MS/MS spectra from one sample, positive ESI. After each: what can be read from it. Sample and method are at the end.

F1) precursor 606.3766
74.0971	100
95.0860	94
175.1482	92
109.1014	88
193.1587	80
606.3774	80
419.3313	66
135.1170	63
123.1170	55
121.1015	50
By mass alone: 123.1170 C9H15+, 109.1014 C8H13+, 95.0860 C7H11+. Retention 499 s.

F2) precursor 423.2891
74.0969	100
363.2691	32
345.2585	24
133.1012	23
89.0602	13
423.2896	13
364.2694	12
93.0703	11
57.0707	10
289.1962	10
Ion formula probably C28H39O3+. Retention 495 s.

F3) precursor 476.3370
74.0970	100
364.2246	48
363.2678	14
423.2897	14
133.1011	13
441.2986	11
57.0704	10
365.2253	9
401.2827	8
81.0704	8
Ion formula probably C28H46NO5+. (p = 0.70). Retention 516 s.
Peak assignments: m/z 423.2897 C28H39O3+ loss of 2 H2O + NH3; m/z 364.2246 C21H32O5+•; m/z 363.2678 C26H35O+ loss of C2H11NO4; m/z 81.0704 C6H9+; m/z 74.0970 C4H12N+; m/z 57.0704 C4H9+

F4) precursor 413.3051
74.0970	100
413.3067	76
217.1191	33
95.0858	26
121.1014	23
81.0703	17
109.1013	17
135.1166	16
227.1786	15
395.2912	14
Ion formula probably C27H41O3+. The call may need more than this one scan. (p = 0.66). Retention 505 s.
Peak assignments: m/z 413.3067 precursor; m/z 109.1013 C8H13+; m/z 95.0858 C7H11+; m/z 81.0703 C6H9+

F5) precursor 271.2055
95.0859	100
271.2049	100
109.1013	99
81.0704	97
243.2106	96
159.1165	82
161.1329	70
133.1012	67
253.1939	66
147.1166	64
Losses from the precursor: CO to 243.2106. By mass alone: 161.1329 C12H17+, 147.1166 C11H15+, 109.1013 C8H13+, 95.0859 C7H11+, 81.0704 C6H9+. Retention 496 s.

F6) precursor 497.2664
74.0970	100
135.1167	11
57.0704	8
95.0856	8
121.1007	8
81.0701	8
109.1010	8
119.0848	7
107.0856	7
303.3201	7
Ion formula probably C28H42KO5+. This ion alone may not settle the call. Much of the strong signal is not assigned to this ion. Retention 517 s.

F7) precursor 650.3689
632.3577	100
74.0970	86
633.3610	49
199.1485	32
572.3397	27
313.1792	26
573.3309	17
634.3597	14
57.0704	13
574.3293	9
No annotation. Retention 511 s.

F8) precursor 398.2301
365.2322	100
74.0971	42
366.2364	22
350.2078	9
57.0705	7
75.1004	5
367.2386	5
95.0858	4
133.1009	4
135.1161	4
Ion formula probably C22H33NNaO4+. This ion alone may not settle the call. Retention 490 s.

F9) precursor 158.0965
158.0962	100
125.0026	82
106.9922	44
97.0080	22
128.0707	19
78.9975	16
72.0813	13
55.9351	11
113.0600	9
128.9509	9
Unknown. Retention 513 s.

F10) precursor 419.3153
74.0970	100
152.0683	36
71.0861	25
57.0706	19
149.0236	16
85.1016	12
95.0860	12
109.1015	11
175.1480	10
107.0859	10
Ion formula C26H43O4+; adduct and structure open. This scan alone may not settle the call. Retention 487 s.

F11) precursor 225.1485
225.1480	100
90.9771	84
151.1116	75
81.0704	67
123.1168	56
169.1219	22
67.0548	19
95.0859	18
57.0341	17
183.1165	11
Ion formula C13H21O3+; adduct and structure open. (p = 0.99). Retention 502 s.
Peak assignments: m/z 225.1480 precursor; m/z 169.1219 C10H17O2+ loss of C3H4O; m/z 151.1116 C10H15O+ loss of C3H6O2; m/z 123.1168 C9H15+ loss of C4H6O3; m/z 95.0859 C7H11+ loss of C6H10O3; m/z 81.0704 C6H9+ loss of C7H12O3; m/z 67.0548 C5H7+ loss of C8H14O3; m/z 57.0341 C3H5O+ loss of C10H16O2

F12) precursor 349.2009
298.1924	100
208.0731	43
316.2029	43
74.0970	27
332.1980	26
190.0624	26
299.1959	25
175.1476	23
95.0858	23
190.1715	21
Likely formula C20H28O5 ([M+H]+, ion C20H29O5+). (p = 0.85). Retention 497 s.
Peak assignments: m/z 332.1980 C20H28O4+•; m/z 208.0731 C11H12O4+•; m/z 190.1715 C14H22+•; m/z 190.0624 C11H10O3+•; m/z 175.1476 C13H19+ loss of C7H10O5; m/z 95.0858 C7H11+

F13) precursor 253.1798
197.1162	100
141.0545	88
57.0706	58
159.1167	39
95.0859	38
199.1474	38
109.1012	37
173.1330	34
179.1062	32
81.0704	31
Likely formula C15H24O3 ([M+H]+, ion C15H25O3+). (p = 0.92). Retention 485 s.
Peak assignments: m/z 199.1474 C15H19+ loss of 3 H2O; m/z 179.1062 C11H15O2+ loss of C4H10O; m/z 173.1330 C13H17+ loss of C2H8O3; m/z 159.1167 C12H15+ loss of C3H10O3; m/z 141.0545 C7H9O3+ loss of C8H16; m/z 109.1012 C8H13+ loss of C7H12O3; m/z 95.0859 C7H11+ loss of C8H14O3; m/z 81.0704 C6H9+ loss of C9H16O3; m/z 57.0706 C4H9+ loss of C11H16O3

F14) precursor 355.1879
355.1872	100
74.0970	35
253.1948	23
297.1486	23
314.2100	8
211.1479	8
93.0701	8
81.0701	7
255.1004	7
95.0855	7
Ion formula probably C20H28NaO4+. Retention 485 s.

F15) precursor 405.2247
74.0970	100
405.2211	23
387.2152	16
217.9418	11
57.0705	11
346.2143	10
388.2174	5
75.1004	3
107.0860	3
Ion formula C21H34NaO6+; adduct and structure open. This scan alone may not settle the call. Much of the strong signal is not assigned to this ion. Retention 509 s.

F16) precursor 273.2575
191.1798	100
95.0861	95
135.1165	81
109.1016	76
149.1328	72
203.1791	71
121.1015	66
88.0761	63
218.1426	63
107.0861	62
By mass alone: 149.1328 C11H17+, 109.1016 C8H13+, 107.0861 C8H11+, 95.0861 C7H11+. Retention 505 s.

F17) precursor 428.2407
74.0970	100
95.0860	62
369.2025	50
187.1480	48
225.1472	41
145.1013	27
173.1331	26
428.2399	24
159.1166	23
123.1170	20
Ion formula probably C23H35NNaO5+. This ion alone may not settle the call. (p = 0.80). Retention 503 s.
Peak assignments: m/z 428.2399 precursor; m/z 225.1472 C11H22NaO3+; m/z 187.1480 C14H19+; m/z 173.1331 C13H17+; m/z 159.1166 C12H15+; m/z 145.1013 C11H13+; m/z 123.1170 C9H15+; m/z 95.0860 C7H11+; m/z 74.0970 C4H12N+

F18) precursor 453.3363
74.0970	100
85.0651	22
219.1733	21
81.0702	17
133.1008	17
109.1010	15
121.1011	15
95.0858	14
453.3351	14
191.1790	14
Ion formula C30H45O3+; adduct and structure open. (p = 1.00). Retention 513 s.
Peak assignments: m/z 453.3351 precursor; m/z 191.1790 C14H23+; m/z 109.1010 C8H13+; m/z 95.0858 C7H11+; m/z 85.0651 C5H9O+; m/z 81.0702 C6H9+

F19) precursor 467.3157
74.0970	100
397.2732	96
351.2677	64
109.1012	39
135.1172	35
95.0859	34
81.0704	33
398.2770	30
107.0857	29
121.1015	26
Ion formula probably C30H43O4+. This ion alone may not settle the call. (p = 0.87). Retention 519 s.
Peak assignments: m/z 397.2732 C26H37O3+ loss of C4H6O; m/z 351.2677 C25H35O+ loss of C5H8O3; m/z 109.1012 C8H13+; m/z 107.0857 C8H11+; m/z 95.0859 C7H11+; m/z 81.0704 C6H9+

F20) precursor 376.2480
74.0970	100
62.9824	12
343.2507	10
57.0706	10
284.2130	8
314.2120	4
Ion formula probably C22H34NO4+. (p = 0.81). Retention 490 s.
Peak assignments: m/z 314.2120 C20H28NO2+ loss of C2H6O2; m/z 74.0970 C4H12N+; m/z 57.0706 C4H9+

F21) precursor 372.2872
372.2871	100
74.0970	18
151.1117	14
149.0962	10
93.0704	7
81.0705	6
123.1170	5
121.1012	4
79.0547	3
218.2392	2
Ion formula probably C22H39NNaO2+. This ion alone may not settle the call. (p = 0.79). Retention 503 s.
Peak assignments: m/z 372.2871 precursor; m/z 151.1117 C10H15O+; m/z 149.0962 C10H13O+; m/z 123.1170 C9H15+; m/z 93.0704 C7H9+; m/z 81.0705 C6H9+; m/z 79.0547 C6H7+; m/z 74.0970 C4H12N+

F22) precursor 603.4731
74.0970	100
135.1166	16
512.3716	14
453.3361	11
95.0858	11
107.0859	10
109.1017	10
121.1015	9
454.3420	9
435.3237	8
By mass alone: 109.1017 C8H13+, 107.0859 C8H11+, 95.0858 C7H11+. Retention 508 s.

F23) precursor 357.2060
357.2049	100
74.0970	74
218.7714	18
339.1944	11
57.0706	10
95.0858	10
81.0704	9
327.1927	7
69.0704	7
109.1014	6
Ion formula probably C22H29O4+. Retention 501 s.

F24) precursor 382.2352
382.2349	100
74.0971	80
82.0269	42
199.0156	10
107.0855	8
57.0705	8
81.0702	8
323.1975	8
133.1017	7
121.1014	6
Likely formula C22H33NO3 ([M+Na]+, ion C22H33NNaO3+). This scan alone may not settle the call. (p = 0.81). Retention 518 s.
Peak assignments: m/z 382.2349 precursor; m/z 323.1975 C20H28NaO2+ loss of C2H5NO; m/z 107.0855 C8H11+; m/z 82.0269 C2H5NNaO+; m/z 81.0702 C6H9+; m/z 74.0971 C4H12N+; m/z 57.0705 C4H9+
Structure candidates for C22H33NO3 [M+Na]+, most likely first: CC(=O)NC1CCC2(C)C(=CCC3C2CCC2(C)C(C(=O)O)CCC32)C1 26%; CC1(C(=O)O)CCCC2(C)C3CC4C#CC3(CCC12)CC4C[N+](C)(C)[O-] 7%; something else 67%

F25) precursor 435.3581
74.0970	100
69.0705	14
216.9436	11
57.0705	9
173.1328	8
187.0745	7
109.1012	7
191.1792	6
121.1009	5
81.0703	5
Ion formula probably C26H47N2O3+. This ion alone may not settle the call. (p = 0.64). Retention 512 s.
Peak assignments: m/z 191.1792 C14H23+; m/z 173.1328 C13H17+; m/z 109.1012 C8H13+; m/z 81.0703 C6H9+; m/z 74.0970 C4H12N+; m/z 69.0705 C5H9+; m/z 57.0705 C4H9+

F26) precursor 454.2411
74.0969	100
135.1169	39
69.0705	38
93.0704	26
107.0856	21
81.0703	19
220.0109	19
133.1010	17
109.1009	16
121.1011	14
By mass alone: 109.1009 C8H13+, 107.0856 C8H11+, 93.0704 C7H9+, 81.0703 C6H9+, 74.0969 C4H12N+. Retention 512 s.

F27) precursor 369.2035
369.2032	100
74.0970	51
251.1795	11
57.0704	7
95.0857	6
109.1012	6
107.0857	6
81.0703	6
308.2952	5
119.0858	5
Ion formula probably C21H30NaO4+. This scan alone may not settle the call. Retention 518 s.

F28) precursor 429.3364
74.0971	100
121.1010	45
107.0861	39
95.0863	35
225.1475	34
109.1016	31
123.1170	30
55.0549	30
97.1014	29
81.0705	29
Ion formula C28H45O3+; adduct and structure open. (p = 1.00). Retention 507 s.
Peak assignments: m/z 123.1170 C9H15+; m/z 109.1016 C8H13+; m/z 107.0861 C8H11+; m/z 97.1014 C7H13+; m/z 95.0863 C7H11+; m/z 81.0705 C6H9+; m/z 55.0549 C4H7+

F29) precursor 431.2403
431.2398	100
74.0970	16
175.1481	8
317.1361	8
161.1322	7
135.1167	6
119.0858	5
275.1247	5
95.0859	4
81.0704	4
By mass alone: 161.1322 C12H17+, 119.0858 C9H11+, 95.0859 C7H11+, 81.0704 C6H9+. Retention 520 s.

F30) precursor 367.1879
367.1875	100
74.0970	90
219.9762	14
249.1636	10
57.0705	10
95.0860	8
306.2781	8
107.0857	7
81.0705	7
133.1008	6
Ion formula C21H28NaO4+; adduct and structure open. This ion alone may not settle the call. Retention 497 s.

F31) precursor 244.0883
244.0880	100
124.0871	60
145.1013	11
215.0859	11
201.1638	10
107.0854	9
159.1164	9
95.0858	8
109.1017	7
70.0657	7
By mass alone: 124.0871 C6H10N3+. Retention 508 s.

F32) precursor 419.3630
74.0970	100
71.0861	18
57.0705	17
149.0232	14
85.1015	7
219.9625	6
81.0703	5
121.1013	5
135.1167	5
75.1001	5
By mass alone: 149.0232 C8H5O3+, 85.1015 C6H13+, 81.0703 C6H9+, 71.0861 C5H11+. Retention 515 s.

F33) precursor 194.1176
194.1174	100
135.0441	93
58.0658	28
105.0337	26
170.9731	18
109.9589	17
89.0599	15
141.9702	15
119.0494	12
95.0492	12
Likely formula C11H15NO2 ([M+H]+, ion C11H16NO2+). (p = 0.81). Retention 497 s.
Peak assignments: m/z 194.1174 precursor; m/z 135.0441 C8H7O2+ loss of C3H9N; m/z 119.0494 C8H7O+ loss of C3H9NO; m/z 105.0337 C7H5O+ loss of C4H11NO; m/z 95.0492 C6H7O+ loss of C5H9NO; m/z 58.0658 C3H8N+ loss of C8H8O2
Structure candidates for C11H15NO2 [M+H]+, most likely first: 1,3-Benzodioxolylbutanamine, CCC(N)Cc1ccc2c(c1)OCO2 10%; something else 90%

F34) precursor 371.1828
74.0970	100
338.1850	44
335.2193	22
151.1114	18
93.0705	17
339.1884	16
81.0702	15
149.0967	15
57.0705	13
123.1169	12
Ion formula probably C20H28NaO5+. Retention 500 s.

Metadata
Source given for the study: environmental samples
Acquired on: Q Exactive HF
Preparation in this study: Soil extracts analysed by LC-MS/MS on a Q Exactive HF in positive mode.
Method: positive mode LC-MS/MS, Q Exactive HF
Material: forest soil
Setting: forest
Data set: Tuebingen Forest Soil Meta-Metabolome
